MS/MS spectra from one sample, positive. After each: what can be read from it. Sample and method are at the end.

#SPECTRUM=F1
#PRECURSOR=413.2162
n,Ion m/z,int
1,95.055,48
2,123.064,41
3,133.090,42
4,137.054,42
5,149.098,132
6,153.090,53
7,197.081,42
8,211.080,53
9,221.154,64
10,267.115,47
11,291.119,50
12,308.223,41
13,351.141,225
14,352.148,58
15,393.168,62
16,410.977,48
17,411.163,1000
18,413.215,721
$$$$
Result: Ion formula probably C19H34NaO8+. This ion alone may not settle the call. Some main peaks are unassigned, so the spectrum may be mixed. Elutes at 224 s.

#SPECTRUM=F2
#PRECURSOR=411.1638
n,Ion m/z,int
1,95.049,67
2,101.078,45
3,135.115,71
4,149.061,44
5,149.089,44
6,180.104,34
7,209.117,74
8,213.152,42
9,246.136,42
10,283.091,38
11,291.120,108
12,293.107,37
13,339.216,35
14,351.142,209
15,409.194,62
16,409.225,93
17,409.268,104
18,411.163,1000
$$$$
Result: Neutral losses: C2H4O2 to 351.142. Elutes at 225 s.

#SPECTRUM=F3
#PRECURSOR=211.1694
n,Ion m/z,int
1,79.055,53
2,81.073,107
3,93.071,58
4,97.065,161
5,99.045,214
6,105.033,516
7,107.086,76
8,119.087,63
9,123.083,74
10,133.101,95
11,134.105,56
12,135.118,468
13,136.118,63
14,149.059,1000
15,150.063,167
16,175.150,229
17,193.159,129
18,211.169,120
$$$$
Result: Composition C13H23O2+; not identified further. A better scan would help confirm this. Elutes at 225 s.

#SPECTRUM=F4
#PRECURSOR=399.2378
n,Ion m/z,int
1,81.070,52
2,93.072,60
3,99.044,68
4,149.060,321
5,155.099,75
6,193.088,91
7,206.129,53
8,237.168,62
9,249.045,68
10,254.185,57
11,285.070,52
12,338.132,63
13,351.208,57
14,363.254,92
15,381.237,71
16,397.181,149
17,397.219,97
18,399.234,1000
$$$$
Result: Small ions: 81.070 C6H9+. Elutes at 231 s.

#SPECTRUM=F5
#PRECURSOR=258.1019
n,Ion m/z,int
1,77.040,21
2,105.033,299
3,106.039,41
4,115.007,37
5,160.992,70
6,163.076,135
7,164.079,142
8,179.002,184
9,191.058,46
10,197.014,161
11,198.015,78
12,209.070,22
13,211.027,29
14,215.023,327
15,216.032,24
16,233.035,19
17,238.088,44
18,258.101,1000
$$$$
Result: Reads as calcium adduct ion (CaC10H20NO4+). (p = 0.52). Elutes at 233 s.

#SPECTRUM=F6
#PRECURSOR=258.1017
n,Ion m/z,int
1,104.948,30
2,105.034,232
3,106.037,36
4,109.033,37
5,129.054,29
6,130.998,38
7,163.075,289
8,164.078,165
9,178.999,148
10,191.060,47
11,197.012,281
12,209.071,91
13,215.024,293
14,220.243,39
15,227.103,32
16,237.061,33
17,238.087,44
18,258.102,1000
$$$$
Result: Reads as calcium adduct ion (CaC10H20NO4+). (p = 0.52). Elutes at 234 s.

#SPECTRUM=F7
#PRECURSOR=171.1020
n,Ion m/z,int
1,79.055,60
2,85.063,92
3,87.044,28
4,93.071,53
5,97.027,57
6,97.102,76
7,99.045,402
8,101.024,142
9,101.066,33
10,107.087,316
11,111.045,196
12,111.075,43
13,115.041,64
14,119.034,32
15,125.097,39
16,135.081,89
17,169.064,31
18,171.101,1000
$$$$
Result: Composition C9H15O3+; not identified further. A better scan would help confirm this. Elutes at 236 s.

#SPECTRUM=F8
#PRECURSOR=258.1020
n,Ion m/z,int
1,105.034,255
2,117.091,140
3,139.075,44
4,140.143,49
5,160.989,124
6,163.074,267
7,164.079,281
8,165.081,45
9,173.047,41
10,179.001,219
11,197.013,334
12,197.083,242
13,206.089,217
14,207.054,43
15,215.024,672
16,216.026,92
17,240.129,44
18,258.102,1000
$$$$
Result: Small ions: 117.091 C6H13O2+. Elutes at 239 s.

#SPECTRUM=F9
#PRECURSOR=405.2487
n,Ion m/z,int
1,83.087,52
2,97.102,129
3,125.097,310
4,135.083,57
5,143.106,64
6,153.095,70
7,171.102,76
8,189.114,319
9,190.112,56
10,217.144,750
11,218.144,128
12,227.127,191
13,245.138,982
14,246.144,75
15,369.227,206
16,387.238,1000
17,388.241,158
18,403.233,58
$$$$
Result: Ion formula probably C20H37O8+. Elutes at 239 s.
Fragment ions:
- 387.238: C20H35O7+ (loss of H2O)
- 369.227: C20H33O6+ (loss of 2 H2O)
- 245.138: C12H21O5+
- 227.127: C12H19O4+
- 217.144: C11H21O4+
- 171.102: C9H15O3+
- 143.106: C8H15O2+
- 97.102: C7H13+

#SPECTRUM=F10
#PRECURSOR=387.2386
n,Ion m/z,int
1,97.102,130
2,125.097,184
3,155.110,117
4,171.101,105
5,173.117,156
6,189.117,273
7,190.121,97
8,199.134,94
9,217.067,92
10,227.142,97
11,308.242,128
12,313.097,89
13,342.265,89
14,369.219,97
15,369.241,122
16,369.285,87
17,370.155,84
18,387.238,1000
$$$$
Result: Ion formula probably C20H35O7+. A better scan would help confirm this. Elutes at 239 s.

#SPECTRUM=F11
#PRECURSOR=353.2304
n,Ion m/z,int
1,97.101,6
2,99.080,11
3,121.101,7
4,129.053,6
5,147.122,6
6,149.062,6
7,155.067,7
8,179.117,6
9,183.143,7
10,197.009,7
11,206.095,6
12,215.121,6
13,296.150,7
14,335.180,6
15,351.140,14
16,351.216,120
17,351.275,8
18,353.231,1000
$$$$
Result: Ion formula probably C20H33O5+. A better scan would help confirm this. Elutes at 240 s.

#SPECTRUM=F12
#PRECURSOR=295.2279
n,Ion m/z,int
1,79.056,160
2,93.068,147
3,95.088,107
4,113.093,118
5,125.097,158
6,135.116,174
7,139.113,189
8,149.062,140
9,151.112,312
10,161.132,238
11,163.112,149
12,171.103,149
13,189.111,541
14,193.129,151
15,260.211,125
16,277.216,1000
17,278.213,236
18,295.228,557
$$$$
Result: Neutral losses: H2O to 277.216. Small ions: 163.112 C11H15O+, 161.132 C12H17+, 151.112 C10H15O+. Elutes at 240 s.

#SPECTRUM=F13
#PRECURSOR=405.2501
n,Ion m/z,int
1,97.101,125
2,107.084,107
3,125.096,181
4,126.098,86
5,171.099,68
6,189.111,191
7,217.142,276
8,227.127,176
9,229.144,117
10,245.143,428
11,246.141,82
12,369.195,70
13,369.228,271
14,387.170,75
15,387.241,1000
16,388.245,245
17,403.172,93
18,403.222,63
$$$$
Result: Ion formula probably C20H37O8+. A better scan would help confirm this. Elutes at 243 s.

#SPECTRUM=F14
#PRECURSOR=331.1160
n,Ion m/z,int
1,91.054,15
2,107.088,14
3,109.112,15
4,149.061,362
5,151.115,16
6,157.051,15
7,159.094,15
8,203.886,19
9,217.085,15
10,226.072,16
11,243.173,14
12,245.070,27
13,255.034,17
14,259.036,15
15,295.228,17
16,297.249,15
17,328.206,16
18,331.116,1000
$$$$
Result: Ion formula probably C16H20NaO6+. A better scan would help confirm this. Elutes at 246 s.

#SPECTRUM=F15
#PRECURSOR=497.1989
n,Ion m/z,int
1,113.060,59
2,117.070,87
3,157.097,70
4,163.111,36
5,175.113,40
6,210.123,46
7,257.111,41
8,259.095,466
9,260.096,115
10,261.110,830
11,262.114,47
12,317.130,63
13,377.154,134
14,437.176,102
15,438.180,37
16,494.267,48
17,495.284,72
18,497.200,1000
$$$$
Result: Neutral losses: C2H4O2 to 437.176. Small ions: 117.070 C9H9+, 113.060 C6H9O2+. Elutes at 246 s.

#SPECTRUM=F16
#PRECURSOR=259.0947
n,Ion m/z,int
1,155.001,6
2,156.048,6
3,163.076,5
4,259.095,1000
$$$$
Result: Ion formula probably C13H16NaO4+. A better scan would help confirm this. Elutes at 247 s.

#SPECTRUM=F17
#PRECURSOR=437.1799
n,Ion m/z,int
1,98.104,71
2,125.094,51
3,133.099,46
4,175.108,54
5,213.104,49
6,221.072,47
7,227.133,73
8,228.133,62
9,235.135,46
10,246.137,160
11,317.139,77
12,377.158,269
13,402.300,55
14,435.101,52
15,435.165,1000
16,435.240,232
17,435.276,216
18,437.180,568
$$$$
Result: Ion formula probably C20H30NaO9+. A better scan would help confirm this. Elutes at 247 s.

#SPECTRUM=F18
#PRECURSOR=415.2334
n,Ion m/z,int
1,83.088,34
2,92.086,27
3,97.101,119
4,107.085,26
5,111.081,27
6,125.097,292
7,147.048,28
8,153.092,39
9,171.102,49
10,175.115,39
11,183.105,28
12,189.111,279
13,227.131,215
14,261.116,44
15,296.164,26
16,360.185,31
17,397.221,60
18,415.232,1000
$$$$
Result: Ion formula probably C21H35O8+. A better scan would help confirm this. Elutes at 248 s.

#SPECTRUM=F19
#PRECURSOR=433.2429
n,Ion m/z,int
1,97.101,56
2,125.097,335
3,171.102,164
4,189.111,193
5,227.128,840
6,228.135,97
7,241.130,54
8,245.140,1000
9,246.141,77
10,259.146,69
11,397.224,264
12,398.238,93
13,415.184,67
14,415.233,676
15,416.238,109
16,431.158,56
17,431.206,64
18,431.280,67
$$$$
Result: Ion formula probably C21H37O9+. A better scan would help confirm this. (p = 0.80). Elutes at 249 s.
Fragment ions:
- 415.233: C21H35O8+ (loss of H2O)
- 397.224: C21H33O7+ (loss of 2 H2O)
- 227.128: C12H19O4+
- 171.102: C9H15O3+
- 97.101: C7H13+

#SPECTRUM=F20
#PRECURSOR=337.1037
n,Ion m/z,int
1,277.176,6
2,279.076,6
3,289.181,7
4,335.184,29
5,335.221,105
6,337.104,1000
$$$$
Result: Ion formula probably C18H18NaO5+. This ion alone may not settle the call. Elutes at 250 s.

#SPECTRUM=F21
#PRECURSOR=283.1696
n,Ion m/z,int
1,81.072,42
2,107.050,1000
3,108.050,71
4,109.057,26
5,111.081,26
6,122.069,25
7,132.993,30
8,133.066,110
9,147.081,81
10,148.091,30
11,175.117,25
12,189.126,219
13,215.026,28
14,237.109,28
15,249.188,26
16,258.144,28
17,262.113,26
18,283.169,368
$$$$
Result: C19H23O2+; most likely C19H22O2 as [M+H]+. No structure assigned. A better scan would help confirm this. (p = 0.73). Elutes at 251 s.
Fragment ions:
- 283.169: precursor
- 147.081: C10H11O+
- 107.050: C7H7O+

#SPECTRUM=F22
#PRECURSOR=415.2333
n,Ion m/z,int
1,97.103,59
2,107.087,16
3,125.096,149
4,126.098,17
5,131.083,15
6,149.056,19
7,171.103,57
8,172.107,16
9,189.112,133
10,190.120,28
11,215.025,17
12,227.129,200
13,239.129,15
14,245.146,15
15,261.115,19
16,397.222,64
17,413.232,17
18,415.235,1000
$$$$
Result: Ion formula probably C21H35O8+. Elutes at 252 s.
Fragment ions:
- 415.235: precursor
- 397.222: C21H33O7+ (loss of H2O)
- 227.129: C12H19O4+
- 189.112: C9H17O4+
- 125.096: C8H13O+

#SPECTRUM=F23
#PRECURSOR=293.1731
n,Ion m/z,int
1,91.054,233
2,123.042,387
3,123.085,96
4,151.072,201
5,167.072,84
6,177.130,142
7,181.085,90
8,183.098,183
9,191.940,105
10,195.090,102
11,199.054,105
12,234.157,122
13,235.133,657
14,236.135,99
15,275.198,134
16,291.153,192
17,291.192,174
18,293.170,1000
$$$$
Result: Ion formula probably C15H26NaO4+. A better scan would help confirm this. Elutes at 252 s.

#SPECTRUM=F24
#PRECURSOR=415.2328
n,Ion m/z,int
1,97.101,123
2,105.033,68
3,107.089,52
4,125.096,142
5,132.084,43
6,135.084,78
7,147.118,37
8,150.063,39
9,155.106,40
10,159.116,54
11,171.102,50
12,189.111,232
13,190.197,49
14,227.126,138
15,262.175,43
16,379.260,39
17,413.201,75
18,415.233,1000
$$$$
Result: Composition C21H35O8+; not identified further. A better scan would help confirm this. Elutes at 253 s.

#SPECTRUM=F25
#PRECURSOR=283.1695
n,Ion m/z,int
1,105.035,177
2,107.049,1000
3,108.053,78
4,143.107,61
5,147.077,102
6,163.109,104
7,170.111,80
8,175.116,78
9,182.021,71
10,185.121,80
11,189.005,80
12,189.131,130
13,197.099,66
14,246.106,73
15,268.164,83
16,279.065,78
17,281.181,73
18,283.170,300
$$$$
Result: Ion formula probably C19H23O2+. (p = 0.61). Elutes at 253 s.
Fragment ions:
- 283.170: precursor
- 143.107: C8H15O2+
- 107.049: C7H7O+

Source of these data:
Organism: Homo sapiens
MS platform: maXis
Material: feces
Study: Danone fermentation study
